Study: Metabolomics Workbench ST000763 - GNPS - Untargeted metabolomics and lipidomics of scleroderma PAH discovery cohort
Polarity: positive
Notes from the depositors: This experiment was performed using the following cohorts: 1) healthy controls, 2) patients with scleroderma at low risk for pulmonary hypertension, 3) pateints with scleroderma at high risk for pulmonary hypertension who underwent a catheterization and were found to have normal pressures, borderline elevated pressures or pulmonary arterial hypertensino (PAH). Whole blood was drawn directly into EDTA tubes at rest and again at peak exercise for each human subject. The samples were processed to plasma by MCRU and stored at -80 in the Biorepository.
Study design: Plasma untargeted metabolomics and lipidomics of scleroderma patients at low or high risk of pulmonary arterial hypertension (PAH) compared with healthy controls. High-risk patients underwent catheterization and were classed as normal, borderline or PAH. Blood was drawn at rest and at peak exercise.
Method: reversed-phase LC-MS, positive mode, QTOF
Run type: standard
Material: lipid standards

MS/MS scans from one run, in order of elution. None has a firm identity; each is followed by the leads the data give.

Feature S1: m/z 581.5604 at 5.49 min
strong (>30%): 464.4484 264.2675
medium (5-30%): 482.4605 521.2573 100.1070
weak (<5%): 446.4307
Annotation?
Ranked ion formulas (unconfirmed): C36H73N2O3+ (score 0.75, explains 73%). The first would be C36H72N2O3 as [M+H]+.

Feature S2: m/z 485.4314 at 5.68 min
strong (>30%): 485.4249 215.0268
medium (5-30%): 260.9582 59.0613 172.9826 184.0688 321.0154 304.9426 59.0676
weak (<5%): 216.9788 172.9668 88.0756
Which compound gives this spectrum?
Small ions: 88.0756 C4H10NO+, 59.0613 C2H7N2+.

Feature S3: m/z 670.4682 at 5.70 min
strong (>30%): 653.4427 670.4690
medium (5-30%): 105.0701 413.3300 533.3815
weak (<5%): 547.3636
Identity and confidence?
Precursor loses NH3 to 653.4427. Tentatively CCCCCCCCCCCCCCCCCC(=O)OCC(O)C1OC(c2ccc(C)cc2)OC2COC(c3ccc(C)cc3)OC21 or a related isomer (C40H60O7, [M+NH4]+).
Chance of each structure for C40H60O7 [M+NH4]+: CCCCCCCCCCCCCCCCCC(=O)OCC(O)C1OC(c2ccc(C)cc2)OC2COC(c3ccc(C)cc3)OC21 0.59 | not listed 0.41

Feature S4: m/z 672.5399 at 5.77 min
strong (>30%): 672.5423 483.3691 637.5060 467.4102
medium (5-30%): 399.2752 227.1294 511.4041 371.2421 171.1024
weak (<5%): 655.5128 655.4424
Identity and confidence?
Precursor loses H2O + NH3 to 637.5060. Ion formula probably C38H74NO8+.

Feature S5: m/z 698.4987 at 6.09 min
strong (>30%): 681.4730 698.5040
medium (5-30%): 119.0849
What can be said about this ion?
Precursor loses NH3 to 681.4730. Ion formula probably C42H68NO7+.
Chance of each structure for C42H64O7 [M+NH4]+: CCCCCCCCCCCCCCCCCC(=O)OCC(O)C1OC(c2ccc(C)c(C)c2)OC2COC(c3ccc(C)c(C)c3)OC21 0.14 | not listed 0.86

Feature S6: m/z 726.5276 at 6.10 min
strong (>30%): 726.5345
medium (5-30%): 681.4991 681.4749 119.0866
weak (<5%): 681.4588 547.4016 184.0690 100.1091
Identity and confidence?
Precursor loses C2H7N to 681.4749. Small ions: 119.0866 C9H11+.

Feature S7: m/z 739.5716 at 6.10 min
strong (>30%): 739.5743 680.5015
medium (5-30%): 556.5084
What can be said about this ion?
Precursor loses C3H9N to 680.5015. Likely formula C40H81N2O6P ([M+Na]+, ion C40H81N2NaO6P+). Likely class: Sphingolipids.

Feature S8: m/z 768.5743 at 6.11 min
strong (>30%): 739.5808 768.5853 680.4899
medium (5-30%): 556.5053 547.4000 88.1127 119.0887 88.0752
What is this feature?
Small ions: 88.1127 C5H14N+, 88.0752 C4H10NO+.

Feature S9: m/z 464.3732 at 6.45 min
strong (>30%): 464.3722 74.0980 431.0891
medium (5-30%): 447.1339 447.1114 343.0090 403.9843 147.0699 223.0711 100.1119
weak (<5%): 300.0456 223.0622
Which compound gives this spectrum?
Ion formula probably C28H50NO4+. This scan alone may not settle the call. Much of the strong signal is not assigned to this ion.

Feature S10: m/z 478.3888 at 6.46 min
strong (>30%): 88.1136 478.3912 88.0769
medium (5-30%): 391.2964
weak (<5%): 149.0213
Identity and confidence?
Ion formula probably C29H52NO4+. This scan alone may not settle the call.

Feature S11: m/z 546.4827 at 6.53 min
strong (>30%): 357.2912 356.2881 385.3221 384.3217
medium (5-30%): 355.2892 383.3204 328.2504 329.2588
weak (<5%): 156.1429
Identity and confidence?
Ion formula probably C33H65NNaO3+. This ion alone may not settle the call. Much of the strong signal is not assigned to this ion.

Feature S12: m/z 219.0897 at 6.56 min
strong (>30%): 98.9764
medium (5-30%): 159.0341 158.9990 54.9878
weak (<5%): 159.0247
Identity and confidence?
Reads as metal adduct ion.

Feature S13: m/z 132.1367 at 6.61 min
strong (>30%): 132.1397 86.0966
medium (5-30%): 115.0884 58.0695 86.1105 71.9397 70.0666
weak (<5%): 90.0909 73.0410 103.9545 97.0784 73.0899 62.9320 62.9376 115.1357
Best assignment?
Likely formula C7H17NO ([M+H]+, ion C7H18NO+).

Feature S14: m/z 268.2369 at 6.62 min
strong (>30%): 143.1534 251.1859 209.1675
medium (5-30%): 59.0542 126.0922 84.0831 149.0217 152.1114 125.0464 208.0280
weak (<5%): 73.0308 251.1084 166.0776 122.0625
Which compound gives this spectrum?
Small ions: 143.1534 C8H19N2+.

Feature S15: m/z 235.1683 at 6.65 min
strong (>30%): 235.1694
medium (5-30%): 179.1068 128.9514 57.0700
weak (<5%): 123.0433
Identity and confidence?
Precursor loses C4H8 to 179.1068. Likely formula C15H22O2 ([M+H]+, ion C15H23O2+).
Chance of each structure for C15H22O2 [M+H]+: Petasol, C=C(C)C1CC2(C)C(=CC1=O)CCC(O)C2C 0.30 | 3,5-Ditert-butyl-4-hydroxybenzaldehyde, CC(C)(C)c1cc(C=O)cc(C(C)(C)C)c1O 0.08 | 3,5-Di-tert-butylsalicylaldehyde, CC(C)(C)c1cc(C=O)c(O)c(C(C)(C)C)c1 0.04 | not listed 0.58

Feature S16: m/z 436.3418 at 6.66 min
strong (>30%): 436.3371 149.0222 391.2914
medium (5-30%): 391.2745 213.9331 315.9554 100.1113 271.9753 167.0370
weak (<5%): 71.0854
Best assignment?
Small ions: 100.1113 C6H14N+, 71.0854 C5H11+.
